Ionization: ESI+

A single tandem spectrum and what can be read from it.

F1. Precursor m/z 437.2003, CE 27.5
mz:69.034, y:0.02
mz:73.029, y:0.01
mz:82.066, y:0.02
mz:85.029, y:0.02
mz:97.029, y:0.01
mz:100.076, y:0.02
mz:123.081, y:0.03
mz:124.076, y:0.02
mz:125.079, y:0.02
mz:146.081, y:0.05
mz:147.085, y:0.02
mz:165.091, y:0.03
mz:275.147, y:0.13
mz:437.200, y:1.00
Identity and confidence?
Losses from the precursor: C6H10O5 to 275.147. Fragments with one fitting formula: 146.081 C6H12NO3+, 124.076 C7H10NO+, 123.081 C8H11O+, 100.076 C5H10NO+, 97.029 C5H5O2+, 85.029 C4H5O2+, 82.066 C5H8N+.
